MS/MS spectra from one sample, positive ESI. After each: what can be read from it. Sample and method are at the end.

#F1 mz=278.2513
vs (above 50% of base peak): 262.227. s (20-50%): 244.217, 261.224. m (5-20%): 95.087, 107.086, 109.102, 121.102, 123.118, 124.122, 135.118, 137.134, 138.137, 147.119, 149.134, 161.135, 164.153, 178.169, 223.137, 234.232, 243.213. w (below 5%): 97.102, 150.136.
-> Composition C18H32NO+; not identified further. A better scan would help confirm this. RT = 10.9 min

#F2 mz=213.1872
vs (above 50% of base peak): 159.141 [C9H19O2+ (loss of C4H6)]. m (5-20%): 141.113, 195.189. w (below 5%): 153.173, 157.138, 177.091, 178.130.
-> Likely formula C13H24O2 ([M+H]+, ion C13H25O2+). (p = 0.74). RT = 12.5 min

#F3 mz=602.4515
vs (above 50% of base peak): 115.077 [C6H11O2+]. s (20-50%): 117.092 [C6H13O2+]. m (5-20%): 97.066 [C6H9O+], 173.119 [C9H17O3+], 175.134 [C9H19O3+]. w (below 5%): 99.082, 101.061, 101.097, 126.073, 155.108 [C9H15O2+], 157.125, 171.906, 174.041, 233.179, 343.808, 355.245, 414.399, 500.071, 538.408.
-> Likely formula C29H60O11 ([M+NH4]+, ion C29H64NO11+). (p = 0.70). RT = 10.1 min.
Ranked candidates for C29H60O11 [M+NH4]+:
  0.06 CC(O)COC(C)COC(C)COC(C)COC(C)COC(C)COC(C)COC(C)COC(C)COCCO (in silico)
  0.05 CC(CO)OCC(C)OCC(C)OCC(C)OCC(C)OCC(C)OCC(C)OCC(C)OCC(C)OCCO (in silico)
  0.04 CCOCC(O)COC(C)COC(C)COC(C)COC(C)COC(C)COC(C)COC(C)COC(C)CO
  0.03 CC(O)COC(C)COC(C)COC(C)COC(C)COC(C)COC(C)COC(C)COC(C)COC(C)O (in silico)
  0.82 other

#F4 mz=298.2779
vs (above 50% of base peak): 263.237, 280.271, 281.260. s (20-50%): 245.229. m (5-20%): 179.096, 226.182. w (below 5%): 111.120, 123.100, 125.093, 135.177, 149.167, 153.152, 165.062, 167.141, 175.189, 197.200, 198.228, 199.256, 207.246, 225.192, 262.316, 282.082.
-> Ion formula probably C18H36NO2+. RT = 11.6 min

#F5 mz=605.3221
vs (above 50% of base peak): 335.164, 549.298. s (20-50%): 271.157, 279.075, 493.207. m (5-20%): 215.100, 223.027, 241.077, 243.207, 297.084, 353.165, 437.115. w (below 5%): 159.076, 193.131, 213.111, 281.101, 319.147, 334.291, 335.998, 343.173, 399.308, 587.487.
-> Composition C33H51O6P2+; not identified further. A better scan would help confirm this. RT = 10.6 min

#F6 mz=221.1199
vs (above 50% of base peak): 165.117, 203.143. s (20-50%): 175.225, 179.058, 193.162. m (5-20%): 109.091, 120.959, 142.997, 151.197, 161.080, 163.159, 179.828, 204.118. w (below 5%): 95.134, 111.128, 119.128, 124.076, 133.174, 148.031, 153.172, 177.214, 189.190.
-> Unknown. RT = 11.6 min

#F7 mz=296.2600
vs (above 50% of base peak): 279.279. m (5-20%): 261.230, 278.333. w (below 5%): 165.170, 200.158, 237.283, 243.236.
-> Ion formula probably C18H34NO2+. This ion alone may not settle the call. Much of the strong signal is not assigned to this ion. RT = 11.5 min

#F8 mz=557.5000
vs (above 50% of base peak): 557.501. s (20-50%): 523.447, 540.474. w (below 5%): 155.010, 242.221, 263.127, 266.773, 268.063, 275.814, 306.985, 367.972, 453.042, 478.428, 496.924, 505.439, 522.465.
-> Losses from the precursor: NH3 to 540.474, H2O + NH3 to 522.465. RT = 10.2 min

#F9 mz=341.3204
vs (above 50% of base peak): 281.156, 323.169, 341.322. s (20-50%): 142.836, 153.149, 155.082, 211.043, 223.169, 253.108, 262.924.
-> Ion formula probably C20H41N2O2+. A better scan would help confirm this. RT = 10.4 min

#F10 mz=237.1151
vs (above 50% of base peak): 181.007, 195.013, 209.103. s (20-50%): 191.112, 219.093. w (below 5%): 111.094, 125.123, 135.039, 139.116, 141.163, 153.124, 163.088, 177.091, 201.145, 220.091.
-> Composition C13H17O4+; not identified further. A better scan would help confirm this. Much of the strong signal is not assigned to this ion. RT = 10.9 min

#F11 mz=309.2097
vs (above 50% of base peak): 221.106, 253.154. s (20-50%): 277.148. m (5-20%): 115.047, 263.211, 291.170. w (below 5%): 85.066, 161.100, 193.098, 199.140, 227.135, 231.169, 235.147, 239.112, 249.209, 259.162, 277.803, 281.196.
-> Composition C18H29O4+; not identified further. A better scan would help confirm this. Much of the strong signal is not assigned to this ion. RT = 12.1 min

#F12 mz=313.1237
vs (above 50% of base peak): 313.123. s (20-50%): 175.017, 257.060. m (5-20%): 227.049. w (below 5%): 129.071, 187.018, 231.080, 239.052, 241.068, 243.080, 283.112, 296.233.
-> Losses from the precursor: C4H8 to 257.060. Formula candidates: C15H22O5P+ (94% of fragment height); C14H21N2O4S+ (97% of fragment height). RT = 11.0 min

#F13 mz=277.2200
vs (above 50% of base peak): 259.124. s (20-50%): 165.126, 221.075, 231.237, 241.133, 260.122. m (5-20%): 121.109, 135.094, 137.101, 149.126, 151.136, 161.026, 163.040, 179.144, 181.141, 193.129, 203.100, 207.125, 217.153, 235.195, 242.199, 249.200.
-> Ion formula probably C18H29O2+. A better scan would help confirm this. Much of the strong signal is not assigned to this ion. RT = 12.4 min

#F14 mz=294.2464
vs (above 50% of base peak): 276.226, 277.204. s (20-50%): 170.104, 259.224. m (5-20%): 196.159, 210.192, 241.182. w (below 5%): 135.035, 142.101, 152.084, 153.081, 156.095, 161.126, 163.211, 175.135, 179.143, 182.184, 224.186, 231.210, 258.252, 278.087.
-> Composition C18H32NO2+; not identified further. A better scan would help confirm this. Much of the strong signal is not assigned to this ion. RT = 11.9 min

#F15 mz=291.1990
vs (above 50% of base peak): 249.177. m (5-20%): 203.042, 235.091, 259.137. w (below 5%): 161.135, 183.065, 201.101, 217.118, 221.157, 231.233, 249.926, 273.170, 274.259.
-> Composition C18H27O3+; not identified further. A better scan would help confirm this. Much of the strong signal is not assigned to this ion. RT = 11.6 min

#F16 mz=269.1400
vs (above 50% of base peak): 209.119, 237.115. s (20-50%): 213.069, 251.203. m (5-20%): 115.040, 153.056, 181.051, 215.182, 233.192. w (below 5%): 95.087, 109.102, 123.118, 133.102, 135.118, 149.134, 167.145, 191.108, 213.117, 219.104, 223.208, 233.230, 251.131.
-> Losses from the precursor: CH4O to 237.115, C2H4O2 to 209.119. RT = 9.9 min

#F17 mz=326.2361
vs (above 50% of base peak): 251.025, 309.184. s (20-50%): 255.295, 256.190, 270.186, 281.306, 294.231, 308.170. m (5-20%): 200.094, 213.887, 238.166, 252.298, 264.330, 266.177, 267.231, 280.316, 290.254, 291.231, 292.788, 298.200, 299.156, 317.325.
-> Ion formula probably C18H32NO4+. A better scan would help confirm this. Much of the strong signal is not assigned to this ion. RT = 12.3 min

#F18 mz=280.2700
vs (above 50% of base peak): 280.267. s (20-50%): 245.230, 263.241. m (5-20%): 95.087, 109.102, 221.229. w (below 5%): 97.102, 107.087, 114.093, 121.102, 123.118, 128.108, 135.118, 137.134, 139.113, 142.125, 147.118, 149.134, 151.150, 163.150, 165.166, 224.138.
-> No confident match or formula. RT = 11.9 min

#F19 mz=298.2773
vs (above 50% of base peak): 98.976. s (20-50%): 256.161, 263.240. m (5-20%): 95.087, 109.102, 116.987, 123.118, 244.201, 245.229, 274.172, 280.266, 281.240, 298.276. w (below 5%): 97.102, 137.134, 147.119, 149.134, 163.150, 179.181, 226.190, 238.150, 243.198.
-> Ion formula probably C18H36NO2+. RT = 12.6 min

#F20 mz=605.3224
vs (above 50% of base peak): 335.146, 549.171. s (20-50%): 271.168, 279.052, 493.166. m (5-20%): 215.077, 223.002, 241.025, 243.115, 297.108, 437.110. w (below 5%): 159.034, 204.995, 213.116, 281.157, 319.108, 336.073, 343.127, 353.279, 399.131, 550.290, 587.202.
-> Composition C33H51O6P2+; not identified further. A better scan would help confirm this. RT = 11.7 min

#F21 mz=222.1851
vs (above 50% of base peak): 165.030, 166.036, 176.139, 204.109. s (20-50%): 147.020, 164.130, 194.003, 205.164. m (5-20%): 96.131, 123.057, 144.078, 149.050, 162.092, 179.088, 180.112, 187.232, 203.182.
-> Ion formula probably C12H25NNaO+. This ion alone may not settle the call. Much of the strong signal is not assigned to this ion. RT = 12.6 min

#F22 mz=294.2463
vs (above 50% of base peak): 179.145 [C12H19O+], 277.219 [C18H29O2+ (loss of NH3)]. s (20-50%): 99.082 [C6H11O+], 135.118 [C10H15+], 151.113 [C10H15O+], 161.134 [C12H17+], 196.172 [C12H22NO+ (loss of C6H10O)], 259.208 [C18H27O+ (loss of H2O + NH3)], 294.246 [C18H32NO2+ (precursor)]. m (5-20%): 93.071 [C7H9+], 95.087 [C7H11+], 107.087 [C8H11+], 119.087 [C9H11+], 121.103 [C9H13+], 133.103 [C10H13+], 145.103 [C11H13+], 149.134 [C11H17+], 163.113 [C11H15O+], 175.150 [C13H19+], 238.118, 241.198 [C18H25+ (loss of 2 H2O + NH3)], 276.235 [C18H30NO+ (loss of H2O)].
-> Ion formula probably C18H32NO2+. (p = 0.80). RT = 10.8 min

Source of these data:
Species: Mus musculus
Acquired on: LTQ Orbitrap Velos
Preparation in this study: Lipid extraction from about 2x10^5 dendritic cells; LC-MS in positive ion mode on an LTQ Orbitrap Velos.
Material: dendritic cells
Treatment: West Nile virus wild type (WNV-NY)
Time: 12 h
Method: lipidomics, positive mode, LTQ Orbitrap Velos
Data set: Mouse dendritic cell lipidome response to wild-type West Nile virus (WNV-NY)
Keywords: omics, proteomics, West Nile virus
